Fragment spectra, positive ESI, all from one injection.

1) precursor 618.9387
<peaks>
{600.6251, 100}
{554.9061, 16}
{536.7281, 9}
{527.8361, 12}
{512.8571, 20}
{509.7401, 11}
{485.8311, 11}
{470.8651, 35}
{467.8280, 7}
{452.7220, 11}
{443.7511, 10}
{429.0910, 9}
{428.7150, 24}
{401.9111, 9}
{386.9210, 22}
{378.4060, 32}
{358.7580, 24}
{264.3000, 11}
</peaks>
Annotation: Likely inorganic or metal-containing ion. Confidence 0.65. Elutes at 1905 s.

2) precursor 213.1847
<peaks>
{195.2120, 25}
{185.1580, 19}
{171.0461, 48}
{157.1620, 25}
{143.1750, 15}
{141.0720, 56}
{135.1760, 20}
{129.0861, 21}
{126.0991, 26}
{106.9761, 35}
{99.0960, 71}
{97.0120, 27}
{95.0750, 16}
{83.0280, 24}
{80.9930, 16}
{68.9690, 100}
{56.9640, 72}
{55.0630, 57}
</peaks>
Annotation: Ion formula probably C13H25O2+. Much of the strong signal is not assigned to this ion. Elutes at 1893 s.

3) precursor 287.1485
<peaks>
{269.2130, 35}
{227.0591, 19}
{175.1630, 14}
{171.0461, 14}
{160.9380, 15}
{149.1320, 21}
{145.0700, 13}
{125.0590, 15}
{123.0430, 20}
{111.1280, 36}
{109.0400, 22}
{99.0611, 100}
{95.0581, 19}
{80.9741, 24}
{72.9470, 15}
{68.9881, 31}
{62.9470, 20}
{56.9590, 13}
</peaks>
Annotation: Unknown. Elutes at 1889 s.

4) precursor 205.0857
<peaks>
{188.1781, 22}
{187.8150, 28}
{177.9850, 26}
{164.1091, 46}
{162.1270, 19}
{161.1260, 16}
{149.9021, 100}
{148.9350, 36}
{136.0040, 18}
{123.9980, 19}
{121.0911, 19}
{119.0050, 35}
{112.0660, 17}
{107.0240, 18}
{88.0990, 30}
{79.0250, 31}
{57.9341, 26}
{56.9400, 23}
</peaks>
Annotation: No confident match or formula. Elutes at 1888 s.

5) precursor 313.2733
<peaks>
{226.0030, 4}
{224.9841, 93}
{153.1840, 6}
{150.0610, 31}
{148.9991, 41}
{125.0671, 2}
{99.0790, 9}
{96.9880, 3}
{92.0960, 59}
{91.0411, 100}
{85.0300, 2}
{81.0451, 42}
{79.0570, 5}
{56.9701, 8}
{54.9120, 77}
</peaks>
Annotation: Ion formula probably C19H37O3+. Possibly formed in the source. Much of the strong signal is not assigned to this ion. Elutes at 1891 s.

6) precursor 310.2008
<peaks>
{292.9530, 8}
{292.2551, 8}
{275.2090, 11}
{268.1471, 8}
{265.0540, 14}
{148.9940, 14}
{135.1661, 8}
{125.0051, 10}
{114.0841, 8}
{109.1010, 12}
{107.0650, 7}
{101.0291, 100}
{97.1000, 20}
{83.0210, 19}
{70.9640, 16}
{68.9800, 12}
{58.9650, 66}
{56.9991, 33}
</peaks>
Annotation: Ion formula probably C17H28NO4+. A better scan would help confirm this. Much of the strong signal is not assigned to this ion. Elutes at 1899 s.

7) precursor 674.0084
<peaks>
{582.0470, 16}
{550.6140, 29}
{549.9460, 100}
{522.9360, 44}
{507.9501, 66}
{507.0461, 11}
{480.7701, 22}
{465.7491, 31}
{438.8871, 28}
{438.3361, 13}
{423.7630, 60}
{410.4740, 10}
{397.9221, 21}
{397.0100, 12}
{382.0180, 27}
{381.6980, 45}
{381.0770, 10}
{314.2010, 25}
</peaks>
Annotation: Likely inorganic or metal-containing ion. Confidence 0.65. Elutes at 1896 s.

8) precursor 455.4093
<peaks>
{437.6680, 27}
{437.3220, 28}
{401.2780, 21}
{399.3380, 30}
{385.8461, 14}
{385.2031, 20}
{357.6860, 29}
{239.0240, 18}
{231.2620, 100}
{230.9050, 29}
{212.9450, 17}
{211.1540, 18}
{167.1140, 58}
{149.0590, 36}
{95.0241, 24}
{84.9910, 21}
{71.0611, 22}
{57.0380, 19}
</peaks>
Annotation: Ion formula probably C28H55O4+. Much of the strong signal is not assigned to this ion. Elutes at 1895 s.

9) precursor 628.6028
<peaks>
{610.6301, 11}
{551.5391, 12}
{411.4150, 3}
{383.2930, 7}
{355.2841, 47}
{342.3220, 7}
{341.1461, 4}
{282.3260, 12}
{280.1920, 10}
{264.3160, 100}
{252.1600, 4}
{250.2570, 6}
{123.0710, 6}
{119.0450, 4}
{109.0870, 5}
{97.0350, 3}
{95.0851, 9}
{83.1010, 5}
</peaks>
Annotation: Ion formula probably C42H78NO2+. Another ion of the same compound would help confirm this. Much of the strong signal is not assigned to this ion. Elutes at 1895 s.

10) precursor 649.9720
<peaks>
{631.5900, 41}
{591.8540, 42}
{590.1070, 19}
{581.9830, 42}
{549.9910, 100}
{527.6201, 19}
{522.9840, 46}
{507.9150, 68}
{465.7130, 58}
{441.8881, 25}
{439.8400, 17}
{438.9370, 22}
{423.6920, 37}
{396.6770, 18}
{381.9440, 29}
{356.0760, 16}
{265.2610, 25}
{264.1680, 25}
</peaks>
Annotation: Likely inorganic or metal-containing ion. Confidence 0.65. Elutes at 1893 s.

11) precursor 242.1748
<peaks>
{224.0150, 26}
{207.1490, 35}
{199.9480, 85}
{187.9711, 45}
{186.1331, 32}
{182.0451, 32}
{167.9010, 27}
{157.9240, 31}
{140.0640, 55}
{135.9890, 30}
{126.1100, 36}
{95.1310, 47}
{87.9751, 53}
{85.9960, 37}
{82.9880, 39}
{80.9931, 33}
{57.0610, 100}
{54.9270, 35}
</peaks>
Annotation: Not annotated. Elutes at 1906 s.

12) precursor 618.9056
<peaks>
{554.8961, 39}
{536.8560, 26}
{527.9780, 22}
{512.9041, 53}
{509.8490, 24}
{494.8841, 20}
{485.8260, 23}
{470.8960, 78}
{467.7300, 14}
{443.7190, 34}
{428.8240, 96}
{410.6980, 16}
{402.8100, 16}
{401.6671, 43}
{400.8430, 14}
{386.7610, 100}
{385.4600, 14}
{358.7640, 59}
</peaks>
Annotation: Likely inorganic or metal-containing ion. Confidence 0.65. Elutes at 1897 s.

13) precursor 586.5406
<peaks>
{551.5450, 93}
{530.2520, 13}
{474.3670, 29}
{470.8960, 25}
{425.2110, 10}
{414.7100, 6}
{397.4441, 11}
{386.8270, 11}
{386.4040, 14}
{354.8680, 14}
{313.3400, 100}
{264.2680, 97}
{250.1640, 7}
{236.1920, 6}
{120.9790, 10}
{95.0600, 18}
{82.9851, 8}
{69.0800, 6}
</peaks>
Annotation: Ion formula probably C35H72NO5+. Much of the strong signal is not assigned to this ion. Elutes at 1897 s.

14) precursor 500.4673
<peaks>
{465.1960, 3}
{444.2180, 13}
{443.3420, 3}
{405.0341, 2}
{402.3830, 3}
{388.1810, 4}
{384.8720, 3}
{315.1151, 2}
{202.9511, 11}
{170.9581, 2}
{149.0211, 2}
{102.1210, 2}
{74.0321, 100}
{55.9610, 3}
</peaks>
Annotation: Ion formula probably C30H62NO4+. Much of the strong signal is not assigned to this ion. Elutes at 1895 s.

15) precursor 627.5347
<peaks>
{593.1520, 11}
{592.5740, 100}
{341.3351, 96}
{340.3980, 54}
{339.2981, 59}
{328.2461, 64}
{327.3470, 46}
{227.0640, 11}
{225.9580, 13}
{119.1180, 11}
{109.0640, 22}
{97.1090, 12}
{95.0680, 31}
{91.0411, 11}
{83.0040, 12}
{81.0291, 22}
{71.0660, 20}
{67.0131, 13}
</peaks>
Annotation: Unassigned. Elutes at 1889 s.

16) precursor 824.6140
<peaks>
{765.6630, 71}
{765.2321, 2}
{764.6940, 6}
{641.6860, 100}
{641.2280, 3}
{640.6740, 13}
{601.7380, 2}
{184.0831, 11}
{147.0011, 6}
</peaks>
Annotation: Ion formula probably C47H87NO8P+. A better scan would help confirm this. Elutes at 1904 s.

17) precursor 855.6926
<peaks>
{796.6640, 64}
{675.6750, 3}
{673.3340, 4}
{672.6640, 100} = C45H86NO2+
{672.1201, 2}
{650.6460, 5}
{455.7760, 3}
{186.1180, 3}
{185.0630, 5}
{184.0611, 26}
{146.9740, 6}
{86.0710, 11}
</peaks>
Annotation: Probably SM 42:0;O3, C47H97N2O7P, as [M+Na]+. Another ion of the same compound would help confirm this. Confidence 0.80. Elutes at 1896 s.

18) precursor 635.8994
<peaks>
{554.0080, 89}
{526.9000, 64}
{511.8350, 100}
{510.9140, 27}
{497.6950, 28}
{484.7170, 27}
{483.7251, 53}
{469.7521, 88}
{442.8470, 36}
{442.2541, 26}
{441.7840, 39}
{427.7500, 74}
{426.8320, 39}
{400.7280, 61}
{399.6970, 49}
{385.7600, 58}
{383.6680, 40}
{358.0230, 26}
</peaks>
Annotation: Likely inorganic or metal-containing ion. Confidence 0.65. Elutes at 1901 s.

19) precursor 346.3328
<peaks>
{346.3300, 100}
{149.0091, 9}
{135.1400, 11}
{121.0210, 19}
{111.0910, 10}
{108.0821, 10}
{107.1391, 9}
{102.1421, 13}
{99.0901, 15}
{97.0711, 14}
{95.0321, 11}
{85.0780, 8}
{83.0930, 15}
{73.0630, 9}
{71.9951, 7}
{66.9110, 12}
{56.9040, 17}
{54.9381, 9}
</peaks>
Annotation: Unknown. Elutes at 1897 s.

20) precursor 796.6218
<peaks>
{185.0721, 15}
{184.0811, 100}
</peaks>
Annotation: Ion formula probably C46H87NO7P+. Elutes at 1890 s.

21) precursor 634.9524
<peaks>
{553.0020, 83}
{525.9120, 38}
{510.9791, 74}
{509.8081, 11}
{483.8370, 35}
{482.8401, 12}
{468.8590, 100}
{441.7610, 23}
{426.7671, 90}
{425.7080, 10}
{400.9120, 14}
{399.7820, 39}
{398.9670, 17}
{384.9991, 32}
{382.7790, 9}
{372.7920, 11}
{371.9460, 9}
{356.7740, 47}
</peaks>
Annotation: Likely inorganic or metal-containing ion. Confidence 0.65. Elutes at 1894 s.

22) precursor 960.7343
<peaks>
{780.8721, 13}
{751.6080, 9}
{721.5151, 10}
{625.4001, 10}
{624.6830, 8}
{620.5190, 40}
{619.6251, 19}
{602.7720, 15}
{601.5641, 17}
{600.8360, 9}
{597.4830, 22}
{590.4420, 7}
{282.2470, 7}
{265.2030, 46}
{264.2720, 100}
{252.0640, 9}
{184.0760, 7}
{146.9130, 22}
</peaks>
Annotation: Ion formula probably C53H102NO13+. Elutes at 1891 s.

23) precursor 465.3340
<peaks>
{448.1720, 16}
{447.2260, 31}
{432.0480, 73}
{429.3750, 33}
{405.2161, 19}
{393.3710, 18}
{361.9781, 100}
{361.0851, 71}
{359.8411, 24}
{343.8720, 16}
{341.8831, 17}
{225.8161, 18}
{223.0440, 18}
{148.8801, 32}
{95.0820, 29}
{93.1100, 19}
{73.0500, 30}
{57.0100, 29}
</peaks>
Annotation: Ion formula probably C26H50KO4+. Another ion of the same compound would help confirm this. Elutes at 1896 s.

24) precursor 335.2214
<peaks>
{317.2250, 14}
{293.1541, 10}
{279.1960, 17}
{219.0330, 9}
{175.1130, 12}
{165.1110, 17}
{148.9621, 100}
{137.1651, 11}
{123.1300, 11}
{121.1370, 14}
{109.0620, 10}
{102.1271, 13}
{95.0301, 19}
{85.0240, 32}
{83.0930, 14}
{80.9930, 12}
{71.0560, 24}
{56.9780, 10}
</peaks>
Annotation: Ion formula probably C20H31O4+. Elutes at 1905 s.

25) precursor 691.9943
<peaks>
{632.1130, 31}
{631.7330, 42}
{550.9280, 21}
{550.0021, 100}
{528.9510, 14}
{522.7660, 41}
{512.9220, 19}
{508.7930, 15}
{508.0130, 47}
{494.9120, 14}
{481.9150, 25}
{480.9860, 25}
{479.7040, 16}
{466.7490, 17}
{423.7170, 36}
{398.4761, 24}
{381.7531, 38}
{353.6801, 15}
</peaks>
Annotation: Likely inorganic or metal-containing ion. Confidence 0.65. Elutes at 1899 s.

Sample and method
Species: Homo sapiens
Acquired on: Orbitrap Eclipse
Sample: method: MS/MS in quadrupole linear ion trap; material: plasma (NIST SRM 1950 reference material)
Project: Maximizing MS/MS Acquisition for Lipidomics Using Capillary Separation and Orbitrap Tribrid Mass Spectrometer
